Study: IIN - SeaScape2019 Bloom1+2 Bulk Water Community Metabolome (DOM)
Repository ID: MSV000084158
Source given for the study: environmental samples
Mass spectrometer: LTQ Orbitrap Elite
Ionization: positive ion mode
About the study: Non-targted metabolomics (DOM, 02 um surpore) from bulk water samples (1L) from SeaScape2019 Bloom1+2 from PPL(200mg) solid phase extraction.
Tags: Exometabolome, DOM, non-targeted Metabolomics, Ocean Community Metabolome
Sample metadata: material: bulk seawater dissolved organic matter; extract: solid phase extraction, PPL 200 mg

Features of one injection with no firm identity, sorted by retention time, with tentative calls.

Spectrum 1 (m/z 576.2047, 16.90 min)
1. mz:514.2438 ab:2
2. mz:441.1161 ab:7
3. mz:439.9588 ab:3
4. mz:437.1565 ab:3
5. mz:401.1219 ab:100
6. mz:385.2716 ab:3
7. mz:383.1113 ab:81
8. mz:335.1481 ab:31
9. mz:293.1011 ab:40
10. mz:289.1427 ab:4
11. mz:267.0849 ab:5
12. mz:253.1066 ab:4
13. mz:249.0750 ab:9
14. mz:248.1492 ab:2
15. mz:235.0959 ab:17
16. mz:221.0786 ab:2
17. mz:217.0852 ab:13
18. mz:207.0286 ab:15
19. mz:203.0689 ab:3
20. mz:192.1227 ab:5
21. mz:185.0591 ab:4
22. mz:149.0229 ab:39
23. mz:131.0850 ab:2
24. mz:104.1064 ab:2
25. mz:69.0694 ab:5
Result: Likely formula C28H30O12 ([M+NH4]+, ion C28H34NO12+). (p = 0.87).
Fragment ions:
- 69.0694: C5H9+
- 149.0229: C8H5O3+
- 185.0591: C12H9O2+
- 192.1227: C8H18NO4+
- 207.0286: C10H7O5+
- 217.0852: C13H13O3+
- 235.0959: C13H15O4+
- 249.0750: C13H13O5+
- 267.0849: C13H15O6+
- 293.1011: C15H17O6+
- 335.1481: C18H23O6+
- 383.1113: C21H19O7+ loss of C7H15NO5
- 401.1219: C21H21O8+ loss of C7H13NO4
- 441.1161: C23H21O9+ loss of C5H13NO3

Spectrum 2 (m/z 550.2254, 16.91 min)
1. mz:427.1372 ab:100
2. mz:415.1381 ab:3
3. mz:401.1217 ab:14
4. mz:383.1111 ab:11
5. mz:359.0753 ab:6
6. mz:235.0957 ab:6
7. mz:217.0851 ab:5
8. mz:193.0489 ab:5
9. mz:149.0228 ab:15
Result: Likely formula C27H32O11 ([M+NH4]+, ion C27H36NO11+). Much of the strong signal is not assigned to this ion.

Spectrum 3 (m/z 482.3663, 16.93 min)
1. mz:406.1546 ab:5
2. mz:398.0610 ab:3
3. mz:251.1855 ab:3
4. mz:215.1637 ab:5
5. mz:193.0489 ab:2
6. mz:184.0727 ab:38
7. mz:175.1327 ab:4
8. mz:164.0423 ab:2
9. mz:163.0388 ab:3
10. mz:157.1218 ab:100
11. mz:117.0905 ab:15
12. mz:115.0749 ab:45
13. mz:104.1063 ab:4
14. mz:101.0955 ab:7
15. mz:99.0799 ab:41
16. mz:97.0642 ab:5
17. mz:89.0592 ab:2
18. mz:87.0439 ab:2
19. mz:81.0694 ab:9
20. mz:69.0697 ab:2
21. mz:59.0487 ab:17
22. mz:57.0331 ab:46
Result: Ranked ion formulas (unconfirmed): C24H52NO8+, score 0.78. If right, neutral C24H48O8, [M+NH4]+. Assuming C24H52NO8+: fragment formulas: 215.1637 C12H23O3+, 175.1327 C9H19O3+, 157.1218 C9H17O2+, 117.0905 C6H13O2+, 115.0749 C6H11O2+, 101.0955 C6H13O+, 99.0799 C6H11O+, 97.0642 C6H9O+, 81.0694 C6H9+, 59.0487 C3H7O+, 57.0331 C3H5O+. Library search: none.

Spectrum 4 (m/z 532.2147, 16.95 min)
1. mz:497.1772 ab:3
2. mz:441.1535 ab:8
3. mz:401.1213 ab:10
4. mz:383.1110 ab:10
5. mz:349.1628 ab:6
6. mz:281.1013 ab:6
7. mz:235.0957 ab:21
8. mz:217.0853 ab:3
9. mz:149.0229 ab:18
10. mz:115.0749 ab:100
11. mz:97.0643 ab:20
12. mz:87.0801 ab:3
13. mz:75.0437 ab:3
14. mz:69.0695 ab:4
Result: Ion formula probably C27H34NO10+. This ion alone may not settle the call. (p = 0.74).
Fragment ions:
- 69.0695: C5H9+
- 97.0643: C6H9O+
- 115.0749: C6H11O2+
- 149.0229: C8H5O3+
- 235.0957: C13H15O4+
- 281.1013: C14H17O6+
- 349.1628: C19H25O6+ loss of C8H9NO4
- 383.1110: C21H19O7+ loss of C6H15NO3
- 401.1213: C21H21O8+ loss of C6H13NO2
- 441.1535: C24H25O8+ loss of C3H9NO2

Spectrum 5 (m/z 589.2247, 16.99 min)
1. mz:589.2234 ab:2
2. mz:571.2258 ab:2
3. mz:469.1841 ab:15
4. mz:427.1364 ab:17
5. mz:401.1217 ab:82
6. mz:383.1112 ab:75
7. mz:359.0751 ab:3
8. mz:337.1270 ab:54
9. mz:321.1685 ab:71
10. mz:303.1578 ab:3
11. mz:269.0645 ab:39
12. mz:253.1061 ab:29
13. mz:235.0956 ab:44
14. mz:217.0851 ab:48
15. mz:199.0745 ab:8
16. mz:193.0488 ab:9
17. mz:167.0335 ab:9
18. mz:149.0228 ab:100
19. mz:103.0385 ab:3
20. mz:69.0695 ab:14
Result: Likely formula C30H36O12 ([M+H]+, ion C30H37O12+). (p = 0.80).
Fragment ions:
- 69.0695: C5H9+
- 149.0228: C8H5O3+
- 167.0335: C8H7O4+
- 193.0488: C10H9O4+
- 199.0745: C13H11O2+
- 217.0851: C13H13O3+
- 235.0956: C13H15O4+
- 253.1061: C13H17O5+
- 269.0645: C12H13O7+
- 321.1685: C18H25O5+
- 337.1270: C17H21O7+
- 383.1112: C21H19O7+
- 401.1217: C21H21O8+ loss of C9H16O4
- 427.1364: C23H23O8+ loss of C7H14O4
- 469.1841: C26H29O8+ loss of C4H8O4
- 589.2234: C30H37O12+ precursor

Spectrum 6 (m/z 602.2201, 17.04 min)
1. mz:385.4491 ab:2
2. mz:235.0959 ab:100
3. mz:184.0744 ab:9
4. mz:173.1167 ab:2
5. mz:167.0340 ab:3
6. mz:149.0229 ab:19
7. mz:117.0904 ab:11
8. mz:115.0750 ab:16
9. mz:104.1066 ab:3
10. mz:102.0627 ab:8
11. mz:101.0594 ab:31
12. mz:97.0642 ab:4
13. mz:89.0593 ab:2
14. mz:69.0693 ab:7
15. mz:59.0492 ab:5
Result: Likely formula C30H32O12 ([M+NH4]+, ion C30H36NO12+). Class: Carboxylic acids and derivatives. A better scan would help confirm this. (p = 0.88).
Possible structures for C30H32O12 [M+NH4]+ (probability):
- CC(C)(COC(=O)C=CC(=O)O)COC(=O)c1ccc(C(=O)OCC(C)(C)COC(=O)c2ccc(C(=O)O)cc2)cc1 (in silico) 0.10
- other 0.90
Fragment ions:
- 59.0492: C3H7O+
- 69.0693: C5H9+
- 101.0594: C5H9O2+
- 115.0750: C6H11O2+
- 117.0904: C6H13O2+
- 149.0229: C8H5O3+
- 184.0744: C12H10NO+
- 235.0959: C13H15O4+

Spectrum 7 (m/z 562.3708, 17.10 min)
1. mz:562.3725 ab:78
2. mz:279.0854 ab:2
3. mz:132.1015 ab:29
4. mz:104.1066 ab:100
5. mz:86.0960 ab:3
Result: Ion formula probably C32H52NO7+. Class: Glycerolipids. (p = 0.85).
Fragment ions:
- 104.1066: C5H14NO+
- 132.1015: C6H14NO2+
- 562.3725: C32H52NO7+ precursor

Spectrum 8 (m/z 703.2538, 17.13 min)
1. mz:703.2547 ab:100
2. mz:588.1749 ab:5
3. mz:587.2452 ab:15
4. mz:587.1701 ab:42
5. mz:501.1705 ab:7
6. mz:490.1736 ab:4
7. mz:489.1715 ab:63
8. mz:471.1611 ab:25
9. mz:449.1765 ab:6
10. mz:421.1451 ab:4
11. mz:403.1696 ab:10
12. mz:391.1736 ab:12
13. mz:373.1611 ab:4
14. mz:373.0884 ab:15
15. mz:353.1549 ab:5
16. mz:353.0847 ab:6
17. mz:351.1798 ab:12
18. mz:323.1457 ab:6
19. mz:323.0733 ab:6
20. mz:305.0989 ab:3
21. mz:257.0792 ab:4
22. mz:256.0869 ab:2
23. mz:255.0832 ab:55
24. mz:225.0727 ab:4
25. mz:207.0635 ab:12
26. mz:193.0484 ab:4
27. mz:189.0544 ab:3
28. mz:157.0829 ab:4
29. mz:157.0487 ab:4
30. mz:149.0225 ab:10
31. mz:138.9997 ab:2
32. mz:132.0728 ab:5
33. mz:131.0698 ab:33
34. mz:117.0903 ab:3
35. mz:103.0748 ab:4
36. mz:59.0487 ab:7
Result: Likely formula C33H44O15 ([M+Na]+, ion C33H44NaO15+). (p = 0.82).
Fragment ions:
- 59.0487: C3H7O+
- 103.0748: C5H11O2+
- 117.0903: C6H13O2+
- 131.0698: C6H11O3+
- 149.0225: C8H5O3+
- 157.0487: C7H9O4+
- 157.0829: C6H14NaO3+
- 189.0544: C11H9O3+
- 193.0484: C10H9O4+
- 225.0727: C9H14NaO5+
- 255.0832: C10H16NaO6+
- 257.0792: C15H13O4+
- 305.0989: C14H18NaO6+
- 323.0733: C13H16NaO8+
- 323.1457: C15H24NaO6+
- 351.1798: C19H27O6+
- 353.0847: C16H17O9+
- 353.1549: C16H26NaO7+
- 373.0884: C17H18NaO8+
- 373.1611: C19H26NaO6+
- 391.1736: C21H27O7+
- 421.1451: C19H26NaO9+
- 449.1765: C21H30NaO9+
- 471.1611: C23H28NaO9+
- 489.1715: C23H30NaO10+
- 501.1705: C24H30NaO10+
- 587.1701: C27H32NaO13+ loss of C6H12O2
- 703.2547: C33H44NaO15+ precursor

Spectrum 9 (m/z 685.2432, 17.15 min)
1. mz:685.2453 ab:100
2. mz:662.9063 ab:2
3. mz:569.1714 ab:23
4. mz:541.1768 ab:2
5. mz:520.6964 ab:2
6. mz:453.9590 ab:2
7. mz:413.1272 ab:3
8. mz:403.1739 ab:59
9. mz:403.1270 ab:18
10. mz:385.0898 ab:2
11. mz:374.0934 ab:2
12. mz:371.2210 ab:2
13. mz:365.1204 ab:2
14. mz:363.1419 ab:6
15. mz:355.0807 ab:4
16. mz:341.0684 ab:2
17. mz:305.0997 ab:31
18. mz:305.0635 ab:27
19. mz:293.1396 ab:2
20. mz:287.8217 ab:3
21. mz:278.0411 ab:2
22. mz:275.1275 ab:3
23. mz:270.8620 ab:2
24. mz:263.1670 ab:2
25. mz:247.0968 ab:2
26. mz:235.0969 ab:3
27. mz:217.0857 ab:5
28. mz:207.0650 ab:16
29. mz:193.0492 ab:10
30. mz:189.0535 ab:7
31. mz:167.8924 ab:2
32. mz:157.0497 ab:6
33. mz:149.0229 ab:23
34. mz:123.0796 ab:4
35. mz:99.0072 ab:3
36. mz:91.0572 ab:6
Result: Ion formula probably C33H42NaO14+. (p = 0.51).
Fragment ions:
- 99.0072: C4H3O3+
- 123.0796: C8H11O+
- 149.0229: C8H5O3+
- 157.0497: C7H9O4+
- 189.0535: C11H9O3+
- 193.0492: C10H9O4+
- 207.0650: C11H11O4+
- 217.0857: C13H13O3+
- 275.1275: C16H19O4+
- 305.0635: C15H13O7+
- 305.0997: C14H18NaO6+
- 355.0807: C19H15O7+
- 363.1419: C19H23O7+
- 403.1739: C22H27O7+
- 413.1272: C15H25O13+
- 685.2453: C33H42NaO14+ precursor

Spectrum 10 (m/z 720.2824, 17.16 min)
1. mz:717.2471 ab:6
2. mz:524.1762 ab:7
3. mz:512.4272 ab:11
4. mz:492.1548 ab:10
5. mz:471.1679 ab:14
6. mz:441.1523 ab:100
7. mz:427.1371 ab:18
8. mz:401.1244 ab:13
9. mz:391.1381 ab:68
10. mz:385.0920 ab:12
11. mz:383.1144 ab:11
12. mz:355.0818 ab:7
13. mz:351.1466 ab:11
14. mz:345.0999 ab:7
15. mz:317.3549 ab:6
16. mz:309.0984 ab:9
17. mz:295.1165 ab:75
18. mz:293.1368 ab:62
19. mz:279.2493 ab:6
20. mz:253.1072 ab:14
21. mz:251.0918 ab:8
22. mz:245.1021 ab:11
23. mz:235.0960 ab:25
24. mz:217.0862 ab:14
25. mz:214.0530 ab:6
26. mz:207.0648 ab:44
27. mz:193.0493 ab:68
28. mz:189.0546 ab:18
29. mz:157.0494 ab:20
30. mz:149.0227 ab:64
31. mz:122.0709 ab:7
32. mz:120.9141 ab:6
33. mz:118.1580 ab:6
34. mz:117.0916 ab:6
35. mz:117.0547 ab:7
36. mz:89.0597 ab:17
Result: Likely formula C35H42O15 ([M+NH4]+, ion C35H46NO15+). (p = 0.80).
Fragment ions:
- 89.0597: C4H9O2+
- 117.0547: C5H9O3+
- 117.0916: C6H13O2+
- 149.0227: C8H5O3+
- 157.0494: C7H9O4+
- 189.0546: C11H9O3+
- 193.0493: C10H9O4+
- 207.0648: C11H11O4+
- 217.0862: C13H13O3+
- 235.0960: C13H15O4+
- 245.1021: C11H17O6+
- 253.1072: C13H17O5+
- 293.1368: C16H21O5+
- 295.1165: C15H19O6+
- 351.1466: C21H21NO4+•
- 383.1144: C24H17NO4+•
- 385.0920: C20H17O8+
- 391.1381: C20H23O8+
- 427.1371: C23H23O8+
- 441.1523: C24H25O8+
- 471.1679: C18H31O14+
- 524.1762: C24H30NO12+ loss of C11H16O3

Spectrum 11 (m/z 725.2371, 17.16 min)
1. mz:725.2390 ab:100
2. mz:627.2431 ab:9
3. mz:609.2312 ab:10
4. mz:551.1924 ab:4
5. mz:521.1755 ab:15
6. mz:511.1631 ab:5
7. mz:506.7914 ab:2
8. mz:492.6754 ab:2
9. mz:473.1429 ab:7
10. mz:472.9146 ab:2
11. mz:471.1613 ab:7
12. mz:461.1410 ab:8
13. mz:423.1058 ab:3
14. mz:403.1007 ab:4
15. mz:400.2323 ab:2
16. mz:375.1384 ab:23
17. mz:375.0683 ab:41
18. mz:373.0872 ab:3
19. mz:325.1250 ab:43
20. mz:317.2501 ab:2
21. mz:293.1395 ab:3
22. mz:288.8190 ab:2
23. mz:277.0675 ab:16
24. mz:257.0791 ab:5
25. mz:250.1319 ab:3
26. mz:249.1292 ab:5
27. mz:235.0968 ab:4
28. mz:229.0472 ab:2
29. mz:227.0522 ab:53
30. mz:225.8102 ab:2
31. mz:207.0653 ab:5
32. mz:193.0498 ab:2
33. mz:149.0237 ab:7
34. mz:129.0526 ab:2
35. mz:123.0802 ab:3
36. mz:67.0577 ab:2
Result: Likely formula C35H42O15 ([M+Na]+, ion C35H42NaO15+). (p = 0.83).
Fragment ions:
- 123.0802: C8H11O+
- 149.0237: C8H5O3+
- 193.0498: C10H9O4+
- 207.0653: C11H11O4+
- 227.0522: C8H12NaO6+
- 229.0472: C11H10NaO4+
- 257.0791: C15H13O4+
- 277.0675: C12H14NaO6+
- 325.1250: C14H22NaO7+
- 373.0872: C17H18NaO8+
- 375.0683: C16H16NaO9+
- 403.1007: C20H19O9+
- 423.1058: C23H19O8+
- 471.1613: C23H28NaO9+
- 473.1429: C24H25O10+
- 521.1755: C27H30NaO9+
- 609.2312: C33H37O11+ loss of C2H5NaO4
- 627.2431: C33H39O12+ loss of C2H3NaO3
- 725.2390: C35H42NaO15+ precursor

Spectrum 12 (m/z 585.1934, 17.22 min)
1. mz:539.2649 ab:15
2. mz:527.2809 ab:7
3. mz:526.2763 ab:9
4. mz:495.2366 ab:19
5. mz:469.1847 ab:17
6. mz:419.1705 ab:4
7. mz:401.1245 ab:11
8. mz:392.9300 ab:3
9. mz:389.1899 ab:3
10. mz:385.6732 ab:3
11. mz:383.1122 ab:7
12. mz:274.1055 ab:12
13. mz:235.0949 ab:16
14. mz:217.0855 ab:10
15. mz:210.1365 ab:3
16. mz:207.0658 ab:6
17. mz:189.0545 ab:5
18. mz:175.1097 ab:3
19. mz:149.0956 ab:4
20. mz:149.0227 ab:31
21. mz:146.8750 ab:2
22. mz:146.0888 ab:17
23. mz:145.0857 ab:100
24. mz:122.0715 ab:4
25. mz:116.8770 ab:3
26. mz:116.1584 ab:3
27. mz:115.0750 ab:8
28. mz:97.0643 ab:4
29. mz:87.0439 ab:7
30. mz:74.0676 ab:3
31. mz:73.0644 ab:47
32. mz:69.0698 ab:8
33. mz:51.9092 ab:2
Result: Ion formula probably C30H33O12+. This ion alone may not settle the call. (p = 0.70).
Fragment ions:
- 69.0698: C5H9+
- 73.0644: C4H9O+
- 87.0439: C4H7O2+
- 115.0750: C6H11O2+
- 145.0857: C7H13O3+
- 149.0227: C8H5O3+
- 149.0956: C10H13O+
- 189.0545: C11H9O3+
- 217.0855: C13H13O3+
- 235.0949: C13H15O4+
- 383.1122: C21H19O7+
- 469.1847: C26H29O8+ loss of C4H4O4

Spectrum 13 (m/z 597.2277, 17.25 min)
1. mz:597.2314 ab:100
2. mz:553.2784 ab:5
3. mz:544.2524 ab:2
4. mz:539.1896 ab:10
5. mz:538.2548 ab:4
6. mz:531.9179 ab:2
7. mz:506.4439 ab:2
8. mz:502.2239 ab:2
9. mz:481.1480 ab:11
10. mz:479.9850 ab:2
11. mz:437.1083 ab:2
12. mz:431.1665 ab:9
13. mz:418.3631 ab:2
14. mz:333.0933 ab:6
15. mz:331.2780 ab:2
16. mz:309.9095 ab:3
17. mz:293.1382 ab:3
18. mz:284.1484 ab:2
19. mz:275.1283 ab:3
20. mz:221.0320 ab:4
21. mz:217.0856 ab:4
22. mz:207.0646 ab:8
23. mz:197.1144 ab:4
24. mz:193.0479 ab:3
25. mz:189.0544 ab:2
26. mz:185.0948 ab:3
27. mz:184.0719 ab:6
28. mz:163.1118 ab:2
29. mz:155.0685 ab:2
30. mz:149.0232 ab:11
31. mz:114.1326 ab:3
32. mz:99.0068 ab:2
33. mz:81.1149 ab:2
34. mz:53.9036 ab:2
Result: Fragments with one fitting formula: 163.1118 C11H15O+, 99.0068 C4H3O3+. No formula scored well. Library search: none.

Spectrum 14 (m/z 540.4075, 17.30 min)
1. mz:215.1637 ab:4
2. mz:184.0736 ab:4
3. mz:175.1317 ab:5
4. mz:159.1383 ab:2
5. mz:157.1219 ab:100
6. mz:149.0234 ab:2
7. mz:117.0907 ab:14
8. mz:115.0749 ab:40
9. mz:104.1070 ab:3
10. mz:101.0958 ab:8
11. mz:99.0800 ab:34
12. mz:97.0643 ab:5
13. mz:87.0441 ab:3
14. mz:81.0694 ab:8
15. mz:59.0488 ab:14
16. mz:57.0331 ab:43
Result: Likely formula C27H54O9 ([M+NH4]+, ion C27H58NO9+). Class: Organooxygen compounds. (p = 0.88).
Possible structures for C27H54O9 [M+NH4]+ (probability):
- C=CCOCC(C)OCC(C)OCC(C)OCC(C)OCC(C)OCC(C)OCC(C)OCC(C)O (in silico) 0.19
- C=CCOC(C)COC(C)COC(C)COC(C)COC(C)COC(C)COC(C)COC(C)CO (in silico) 0.03
- other 0.78
Fragment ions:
- 57.0331: C3H5O+
- 59.0488: C3H7O+
- 81.0694: C6H9+
- 97.0643: C6H9O+
- 99.0800: C6H11O+
- 101.0958: C6H13O+
- 115.0749: C6H11O2+
- 117.0907: C6H13O2+
- 157.1219: C9H17O2+
- 175.1317: C9H19O3+
- 215.1637: C12H23O3+

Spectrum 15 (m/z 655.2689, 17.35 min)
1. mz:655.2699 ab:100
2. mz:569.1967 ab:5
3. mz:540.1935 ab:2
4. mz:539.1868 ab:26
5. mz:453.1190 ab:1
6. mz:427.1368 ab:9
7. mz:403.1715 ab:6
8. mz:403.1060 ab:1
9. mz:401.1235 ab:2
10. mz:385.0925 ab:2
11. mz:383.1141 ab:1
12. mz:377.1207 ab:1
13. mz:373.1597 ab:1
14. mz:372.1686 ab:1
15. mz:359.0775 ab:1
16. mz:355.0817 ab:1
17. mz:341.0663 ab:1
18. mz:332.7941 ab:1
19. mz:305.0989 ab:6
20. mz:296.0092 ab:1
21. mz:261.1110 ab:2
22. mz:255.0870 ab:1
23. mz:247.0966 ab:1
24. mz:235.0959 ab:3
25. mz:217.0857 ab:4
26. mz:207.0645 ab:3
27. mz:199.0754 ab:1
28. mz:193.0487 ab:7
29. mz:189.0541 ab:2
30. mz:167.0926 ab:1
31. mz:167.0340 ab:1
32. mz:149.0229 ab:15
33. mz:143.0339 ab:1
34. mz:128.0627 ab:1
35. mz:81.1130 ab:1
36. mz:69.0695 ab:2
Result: Ion formula probably C33H44NaO12+. (p = 0.65).
Fragment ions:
- 69.0695: C5H9+
- 149.0229: C8H5O3+
- 189.0541: C11H9O3+
- 193.0487: C10H9O4+
- 199.0754: C13H11O2+
- 207.0645: C11H11O4+
- 217.0857: C13H13O3+
- 235.0959: C13H15O4+
- 261.1110: C15H17O4+
- 305.0989: C14H18NaO6+
- 373.1597: C19H26NaO6+
- 383.1141: C12H24NaO12+
- 403.1715: C20H28NaO7+
- 427.1368: C23H23O8+
- 539.1868: C27H32NaO10+ loss of C6H12O2
- 569.1967: C28H34NaO11+ loss of C5H10O
- 655.2699: C33H44NaO12+ precursor

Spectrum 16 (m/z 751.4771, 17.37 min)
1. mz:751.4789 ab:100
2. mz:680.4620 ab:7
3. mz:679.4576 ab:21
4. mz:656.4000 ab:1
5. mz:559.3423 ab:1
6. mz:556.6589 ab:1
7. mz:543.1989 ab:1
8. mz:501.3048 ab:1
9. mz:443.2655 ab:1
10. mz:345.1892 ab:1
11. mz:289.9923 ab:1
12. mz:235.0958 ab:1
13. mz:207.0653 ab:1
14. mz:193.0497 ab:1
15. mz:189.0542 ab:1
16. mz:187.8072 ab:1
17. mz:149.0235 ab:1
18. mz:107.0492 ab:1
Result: Ion formula probably C44H68N2O6P+. A better scan would help confirm this. (p = 0.72).
Fragment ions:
- 107.0492: C7H7O+
- 149.0235: C8H5O3+
- 189.0542: C11H9O3+
- 443.2655: C22H40N2O5P+
- 679.4576: C41H64N2O4P+ loss of C3H4O2
- 751.4789: C44H68N2O6P+ precursor
